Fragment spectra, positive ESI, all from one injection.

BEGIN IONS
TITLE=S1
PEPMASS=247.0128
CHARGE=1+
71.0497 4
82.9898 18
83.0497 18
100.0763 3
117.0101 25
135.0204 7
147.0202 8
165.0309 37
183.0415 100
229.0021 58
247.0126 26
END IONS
Likely formula C5H12O7P2 ([M+H]+, ion C5H13O7P2+). It comes off at 94 s.
Peak assignments: 247.0126 = precursor; 229.0021 = C5H11O6P2+ (loss of H2O); 165.0309 = C5H10O4P+ (loss of H3O3P); 147.0202 = C5H8O3P+ (loss of H5O4P); 135.0204 = C4H8O3P+ (loss of CH5O4P); 83.0497 = C5H7O+ (loss of H6O6P2); 82.9898 = H4O3P+ (loss of C5H9O4P); 71.0497 = C4H7O+ (loss of CH6O6P2)

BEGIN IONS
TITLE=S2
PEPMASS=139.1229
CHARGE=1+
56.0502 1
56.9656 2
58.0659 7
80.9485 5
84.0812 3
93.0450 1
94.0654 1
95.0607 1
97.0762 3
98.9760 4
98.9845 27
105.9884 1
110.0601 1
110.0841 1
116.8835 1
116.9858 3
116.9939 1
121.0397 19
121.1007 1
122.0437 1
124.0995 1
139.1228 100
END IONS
Tentative composition C8H15N2+. This scan alone may not settle the call. It comes off at 94 s.

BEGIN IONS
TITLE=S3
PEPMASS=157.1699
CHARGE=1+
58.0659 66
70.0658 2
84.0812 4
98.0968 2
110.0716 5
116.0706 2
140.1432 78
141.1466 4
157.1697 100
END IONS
Tentatively 4-Amino-2,2,6,6-tetramethylpyridine, CC1(C)CC(N)CC(C)(C)N1 (C9H20N2, [M+H]+). It comes off at 95 s.
Peak assignments: 157.1697 = precursor; 140.1432 = C9H18N+ (loss of NH3); 84.0812 = C5H10N+ (loss of C4H11N); 58.0659 = C3H8N+ (loss of C6H13N)
Possible structures for C9H20N2 [M+H]+ (probability): 0.53 4-Amino-2,2,6,6-tetramethylpyridine, CC1(C)CC(N)CC(C)(C)N1; 0.47 not listed

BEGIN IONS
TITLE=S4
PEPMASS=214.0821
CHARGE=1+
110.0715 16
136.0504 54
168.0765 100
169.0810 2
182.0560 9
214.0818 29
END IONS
[M+H]+ of C8H11N3O4, probably 3-(1H-imidazol-5-yl)-2-(methoxycarbonylamino)propanoic acid, COC(=O)NC(Cc1cnc[nH]1)C(=O)O. Likely class: Carboxylic acids and derivatives. It comes off at 95 s.
Peak assignments: 214.0818 = precursor; 182.0560 = C7H8N3O3+ (loss of CH4O); 168.0765 = C7H10N3O2+ (loss of CH2O2); 136.0504 = C6H6N3O+ (loss of C2H6O3); 110.0715 = C5H8N3+ histidine immonium
Possible structures for C8H11N3O4 [M+H]+ (probability): 0.75 3-(1H-imidazol-5-yl)-2-(methoxycarbonylamino)propanoic acid, COC(=O)NC(Cc1cnc[nH]1)C(=O)O; 0.25 not listed

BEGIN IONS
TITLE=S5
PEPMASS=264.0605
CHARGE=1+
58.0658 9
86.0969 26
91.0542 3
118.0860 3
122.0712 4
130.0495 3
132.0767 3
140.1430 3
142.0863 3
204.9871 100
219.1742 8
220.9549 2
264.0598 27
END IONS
Tentative composition C7H16NNaO6P+. This ion alone may not settle the call. It comes off at 96 s.
Peak assignments: 264.0598 = precursor; 204.9871 = C4H7NaO6P+ (loss of C3H9N); 86.0969 = C5H12N+ (loss of C2H4NaO6P); 58.0658 = C3H8N+

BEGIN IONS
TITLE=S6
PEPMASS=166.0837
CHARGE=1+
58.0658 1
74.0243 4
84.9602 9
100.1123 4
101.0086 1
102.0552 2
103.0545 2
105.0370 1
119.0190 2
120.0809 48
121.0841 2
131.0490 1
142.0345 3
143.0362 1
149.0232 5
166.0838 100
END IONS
Composition C7H13NNaO2+; not identified further. This ion alone may not settle the call. It comes off at 96 s.

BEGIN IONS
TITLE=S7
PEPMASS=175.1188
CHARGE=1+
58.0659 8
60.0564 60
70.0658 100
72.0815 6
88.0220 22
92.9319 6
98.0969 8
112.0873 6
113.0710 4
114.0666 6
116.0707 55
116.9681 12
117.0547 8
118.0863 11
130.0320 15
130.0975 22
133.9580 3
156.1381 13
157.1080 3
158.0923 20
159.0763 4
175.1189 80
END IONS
Tentatively Arginine, NC(N)=NCCCC(N)C(=O)O (C6H14N4O2, [M+H]+). Likely class: Carboxylic acids and derivatives. It comes off at 96 s.
Peak assignments: 175.1189 = precursor; 158.0923 = C6H12N3O2+ (loss of NH3); 130.0975 = C5H12N3O+ (loss of CH3NO); 118.0863 = C5H12NO2+ (loss of CH3N3); 116.0707 = C5H10NO2+ (loss of CH5N3); 114.0666 = C4H8N3O+ (loss of C2H7NO); 112.0873 = C5H10N3+ (loss of CH5NO2); 72.0815 = C4H10N+ (loss of C2H5N3O2); 70.0658 = C4H8N+ (loss of C2H7N3O2); 58.0659 = C3H8N+ (loss of C3H7N3O2)
Possible structures for C6H14N4O2 [M+H]+ (probability): 0.68 Arginine, NC(N)=NCCCC(N)C(=O)O; 0.32 not listed

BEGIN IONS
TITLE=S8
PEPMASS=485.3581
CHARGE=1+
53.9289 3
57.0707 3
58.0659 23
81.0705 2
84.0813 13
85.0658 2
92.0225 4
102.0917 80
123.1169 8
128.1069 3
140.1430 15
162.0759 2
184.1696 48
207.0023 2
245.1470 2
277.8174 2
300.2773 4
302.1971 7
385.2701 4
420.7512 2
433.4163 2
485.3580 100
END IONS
[M+H]+ of C26H48N2O6; a weak lead is CC1(C)CC(OC(=O)CCC(=O)OC2CC(C)(C)N(CCO)C(C)(C)C2)CC(C)(C)N1CCO or something close to it. Likely class: Piperidines. It comes off at 97 s.
Peak assignments: 485.3580 = precursor; 385.2701 = C20H37N2O5+ (loss of C6H12O); 302.1971 = C15H28NO5+ (loss of C11H21NO); 184.1696 = C11H22NO+; 140.1430 = C9H18N+; 128.1069 = C7H14NO+; 123.1169 = C9H15+; 102.0917 = C5H12NO+; 84.0813 = C5H10N+; 58.0659 = C3H8N+
Possible structures for C26H48N2O6 [M+H]+ (probability): 0.40 CC1(C)CC(OC(=O)CCC(=O)OC2CC(C)(C)N(CCO)C(C)(C)C2)CC(C)(C)N1CCO; 0.03 CCON1C(C)(C)CC(OC(=O)CCC(=O)OC2CC(C)(C)N(OCC)C(C)(C)C2)CC1(C)C; 0.03 CC1(C)CC(O)CC(C)(C)N1CCOC(=O)CCC(=O)OC1CC(C)(C)N(CCO)C(C)(C)C1 (in silico); 0.03 CC(O)N1C(C)(C)CC(OC(=O)CCC(=O)OC2CC(C)(C)N(C(C)O)C(C)(C)C2)CC1(C)C; 0.51 not listed

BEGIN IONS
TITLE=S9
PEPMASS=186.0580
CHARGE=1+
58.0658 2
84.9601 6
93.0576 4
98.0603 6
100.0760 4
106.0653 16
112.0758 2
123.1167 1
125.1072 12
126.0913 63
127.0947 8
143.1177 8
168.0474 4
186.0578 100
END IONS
Tentative composition C8H12NO2S+. The call may need more than this one scan. It comes off at 98 s.
Peak assignments: 186.0578 = precursor; 168.0474 = C8H10NOS+ (loss of H2O); 126.0913 = C7H12NO+ (loss of COS); 106.0653 = C7H8N+ (loss of CH4O2S); 100.0760 = C5H10NO+ (loss of C3H2OS); 98.0603 = C5H8NO+ (loss of C3H4OS)

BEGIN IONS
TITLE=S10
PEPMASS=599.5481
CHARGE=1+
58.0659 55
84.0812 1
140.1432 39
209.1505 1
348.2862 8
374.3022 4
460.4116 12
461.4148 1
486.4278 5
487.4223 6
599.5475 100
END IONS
Tentative composition C35H67N8+. It comes off at 98 s.
Peak assignments: 599.5475 = precursor; 486.4278 = C28H52N7+ (loss of C7H15N); 140.1432 = C9H18N+; 58.0659 = C3H8N+
Possible structures for C35H66N8 [M+H]+ (probability): 0.16 CC(C)(C)CC(C)(C)Nc1nc2nc(n1)N(C1CC(C)(C)NC(C)(C)C1)CCCCCCN2C1CC(C)(C)NC(C)(C)C1; 0.10 Cc1nc(NC2CCCCC2)nc(N(CCCCCCN(C)C2CC(C)(C)NC(C)(C)C2)C2CC(C)(C)NC(C)(C)C2)n1; 0.74 not listed

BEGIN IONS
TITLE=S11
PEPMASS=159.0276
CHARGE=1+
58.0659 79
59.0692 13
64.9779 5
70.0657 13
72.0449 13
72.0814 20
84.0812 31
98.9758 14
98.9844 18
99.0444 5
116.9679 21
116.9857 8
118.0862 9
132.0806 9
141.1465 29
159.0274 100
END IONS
Fragments with one fitting formula: 99.0444 C5H7O2+. No formula scored well. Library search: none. It comes off at 98 s.

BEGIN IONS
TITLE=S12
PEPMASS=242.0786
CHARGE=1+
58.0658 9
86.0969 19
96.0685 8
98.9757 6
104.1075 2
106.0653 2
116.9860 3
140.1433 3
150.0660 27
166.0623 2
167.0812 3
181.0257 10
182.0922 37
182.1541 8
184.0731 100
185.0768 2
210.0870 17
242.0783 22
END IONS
Tentative composition C7H17NO6P+. This scan alone may not settle the call. It comes off at 99 s.
Peak assignments: 242.0783 = precursor; 184.0731 = C5H15NO4P+ (loss of C2H2O2); 181.0257 = C5H10O5P+ (loss of C2H7NO); 86.0969 = C5H12N+ (loss of C2H5O6P); 58.0658 = C3H8N+ (loss of C4H9O6P)
Possible structures for C7H17NO6P [M+H]+ (probability): 0.24 C[N+](C)(C)CCOP(=O)(O)OCC(=O)O; 0.76 not listed

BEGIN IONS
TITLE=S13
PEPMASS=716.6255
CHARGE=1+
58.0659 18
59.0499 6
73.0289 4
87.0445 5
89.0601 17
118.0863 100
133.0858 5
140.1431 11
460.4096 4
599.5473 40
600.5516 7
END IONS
Fragments with one fitting formula: 118.0863 C5H12NO2+, 89.0601 C4H9O2+, 87.0445 C4H7O2+. No formula scored well. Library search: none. It comes off at 99 s.

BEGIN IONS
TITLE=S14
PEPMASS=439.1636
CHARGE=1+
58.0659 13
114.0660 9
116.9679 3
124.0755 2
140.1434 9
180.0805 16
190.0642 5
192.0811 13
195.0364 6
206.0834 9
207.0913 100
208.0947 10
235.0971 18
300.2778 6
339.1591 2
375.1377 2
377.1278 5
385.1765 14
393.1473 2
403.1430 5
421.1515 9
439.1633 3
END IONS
[M+H]+ of C22H23ClN6O2; a weak lead is CC(O)CCc1nc(Cl)c(CO)n1Cc1ccc(-c2ccccc2-c2nn[nH]n2)cc1 or something close to it. It comes off at 99 s.
Peak assignments: 439.1633 = precursor; 403.1430 = C22H20ClN6+ (loss of 2 H2O); 377.1278 = C20H18ClN6+ (loss of C2H6O2); 235.0971 = C8H16ClN4O2+; 207.0913 = C14H11N2+; 192.0811 = C14H10N+; 190.0642 = C8H13ClNO2+; 180.0805 = C13H10N+; 140.1434 = C9H18N+; 114.0660 = C4H8N3O+; 58.0659 = C3H8N+
Possible structures for C22H23ClN6O2 [M+H]+ (probability): 0.41 CC(O)CCc1nc(Cl)c(CO)n1Cc1ccc(-c2ccccc2-c2nn[nH]n2)cc1; 0.06 CCCC(O)c1nc(Cl)c(CO)n1Cc1ccc(-c2ccccc2-c2nn[nH]n2)cc1; 0.53 not listed

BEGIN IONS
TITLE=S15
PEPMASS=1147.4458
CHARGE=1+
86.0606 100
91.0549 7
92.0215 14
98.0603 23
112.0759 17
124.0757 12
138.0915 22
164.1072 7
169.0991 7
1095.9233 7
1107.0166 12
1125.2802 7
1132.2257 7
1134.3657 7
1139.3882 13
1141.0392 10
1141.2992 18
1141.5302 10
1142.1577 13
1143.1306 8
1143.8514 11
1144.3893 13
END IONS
Fragments with one fitting formula: 164.1072 C10H14NO+, 138.0915 C8H12NO+, 124.0757 C7H10NO+, 112.0759 C6H10NO+, 98.0603 C5H8NO+, 91.0549 C7H7+, 86.0606 C4H8NO+. No formula scored well. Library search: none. It comes off at 100 s.

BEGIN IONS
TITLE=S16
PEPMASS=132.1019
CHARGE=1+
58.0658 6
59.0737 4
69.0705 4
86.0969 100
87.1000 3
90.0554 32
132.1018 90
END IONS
[M+H]+ of C6H13NO2; a weak lead is Leucine, CC(C)CC(N)C(=O)O or something close to it. It comes off at 100 s.
Peak assignments: 132.1018 = precursor; 90.0554 = C3H8NO2+ (loss of C3H6); 86.0969 = C5H12N+ (loss of CH2O2); 58.0658 = C3H8N+ (loss of C3H6O2)
Possible structures for C6H13NO2 [M+H]+ (probability): 0.55 Leucine, CC(C)CC(N)C(=O)O; 0.06 Isoleucine, CCC(C)C(N)C(=O)O; 0.39 not listed

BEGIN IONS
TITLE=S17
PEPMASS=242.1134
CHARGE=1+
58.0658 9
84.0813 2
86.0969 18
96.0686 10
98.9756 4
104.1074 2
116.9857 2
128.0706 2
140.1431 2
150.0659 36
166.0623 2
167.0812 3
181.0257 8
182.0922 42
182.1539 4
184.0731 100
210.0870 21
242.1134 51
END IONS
Losses from the precursor: CH4O to 210.0870, C2H4O2 to 182.0922. Fragments with one fitting formula: 86.0969 C5H12N+, 58.0658 C3H8N+. No formula scored well. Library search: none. It comes off at 100 s.

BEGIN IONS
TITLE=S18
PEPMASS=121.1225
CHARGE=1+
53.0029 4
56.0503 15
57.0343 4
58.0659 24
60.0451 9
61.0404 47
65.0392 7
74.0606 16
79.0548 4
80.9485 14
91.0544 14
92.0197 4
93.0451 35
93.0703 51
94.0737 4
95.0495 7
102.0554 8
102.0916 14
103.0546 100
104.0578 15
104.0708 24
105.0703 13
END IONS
No formula scored well. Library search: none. It comes off at 100 s.

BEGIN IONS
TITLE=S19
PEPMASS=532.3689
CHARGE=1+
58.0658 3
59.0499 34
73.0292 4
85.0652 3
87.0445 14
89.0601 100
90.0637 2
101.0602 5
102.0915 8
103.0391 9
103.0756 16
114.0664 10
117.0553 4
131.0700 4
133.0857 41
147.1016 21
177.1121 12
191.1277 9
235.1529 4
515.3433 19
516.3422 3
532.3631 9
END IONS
Likely formula C24H50O11 ([M+NH4]+, ion C24H54NO11+). Likely class: Organooxygen compounds. It comes off at 101 s.
Peak assignments: 515.3433 = C24H51O11+ (loss of NH3); 191.1277 = C9H19O4+; 177.1121 = C8H17O4+; 147.1016 = C7H15O3+; 133.0857 = C6H13O3+; 103.0756 = C5H11O2+; 103.0391 = C4H7O3+; 101.0602 = C5H9O2+; 89.0601 = C4H9O2+; 87.0445 = C4H7O2+; 59.0499 = C3H7O+
Possible structures for C24H50O11 [M+NH4]+ (probability): 0.17 COCCOCCOCCOCCOCCOCCOCCOCCOCCOCCOC(C)C; 0.83 not listed

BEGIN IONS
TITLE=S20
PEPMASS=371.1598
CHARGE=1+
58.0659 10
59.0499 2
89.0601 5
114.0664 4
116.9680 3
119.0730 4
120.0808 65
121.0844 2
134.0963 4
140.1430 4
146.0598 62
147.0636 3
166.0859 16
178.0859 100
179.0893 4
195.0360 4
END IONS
[M+H]+ of C20H22N2O5; probably COC(=O)NC(Cc1ccccc1)C(=O)NC(Cc1ccccc1)C(=O)O or a near isomer. It comes off at 102 s.
Peak assignments: 178.0859 = C10H12NO2+ (loss of C10H11NO3); 166.0859 = C9H12NO2+; 146.0598 = C9H8NO+; 134.0963 = C9H12N+; 120.0808 = C8H10N+; 58.0659 = C3H8N+
Possible structures for C20H22N2O5 [M+H]+ (probability): 0.76 COC(=O)NC(Cc1ccccc1)C(=O)NC(Cc1ccccc1)C(=O)O; 0.24 not listed

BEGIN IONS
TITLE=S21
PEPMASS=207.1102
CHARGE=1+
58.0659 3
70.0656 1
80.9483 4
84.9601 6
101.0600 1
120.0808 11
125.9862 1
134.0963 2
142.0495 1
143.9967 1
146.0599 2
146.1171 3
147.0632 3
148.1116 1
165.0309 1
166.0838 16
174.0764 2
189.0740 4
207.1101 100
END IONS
Likely formula C9H16N2O2 ([M+Na]+, ion C9H16N2NaO2+). This ion alone may not settle the call. It comes off at 102 s.
Peak assignments: 207.1101 = precursor; 166.0838 = C7H13NNaO2+ (loss of C2H3N); 134.0963 = C9H12N+ (loss of H4NNaO2); 120.0808 = C8H10N+ (loss of CH6NNaO2); 101.0600 = C5H9O2+ (loss of C4H7N2Na); 70.0656 = C4H8N+ (loss of C5H8NNaO2); 58.0659 = C3H8N+ (loss of C6H8NNaO2)

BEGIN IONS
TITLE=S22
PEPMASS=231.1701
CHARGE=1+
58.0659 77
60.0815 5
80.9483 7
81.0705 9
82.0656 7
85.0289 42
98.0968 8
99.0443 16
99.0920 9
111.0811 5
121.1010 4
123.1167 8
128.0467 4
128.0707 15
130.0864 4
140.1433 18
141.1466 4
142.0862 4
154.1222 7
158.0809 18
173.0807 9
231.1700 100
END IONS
Tentative composition C11H23N2O3+. It comes off at 103 s.
Peak assignments: 231.1700 = precursor; 158.0809 = C7H12NO3+ (loss of C4H11N); 154.1222 = C9H16NO+ (loss of C2H7NO2); 142.0862 = C7H12NO2+ (loss of C4H11NO); 140.1433 = C9H18N+ (loss of C2H5NO3); 130.0864 = C6H12NO2+ (loss of C5H11NO); 128.0707 = C6H10NO2+ (loss of C5H13NO); 123.1167 = C9H15+ (loss of C2H8N2O3); 121.1010 = C9H13+ (loss of C2H10N2O3); 111.0811 = C7H11O+ (loss of C4H12N2O2); 99.0920 = C5H11N2+ (loss of C6H12O3); 99.0443 = C5H7O2+ (loss of C6H16N2O); 98.0968 = C6H12N+ (loss of C5H11NO3); 85.0289 = C4H5O2+ (loss of C7H18N2O); 82.0656 = C5H8N+ (loss of C6H15NO3); 81.0705 = C6H9+ (loss of C5H14N2O3); 60.0815 = C3H10N+ (loss of C8H13NO3); 58.0659 = C3H8N+ (loss of C8H15NO3)

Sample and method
Source: Homo sapiens
MS platform: Q-Exactive MS
Study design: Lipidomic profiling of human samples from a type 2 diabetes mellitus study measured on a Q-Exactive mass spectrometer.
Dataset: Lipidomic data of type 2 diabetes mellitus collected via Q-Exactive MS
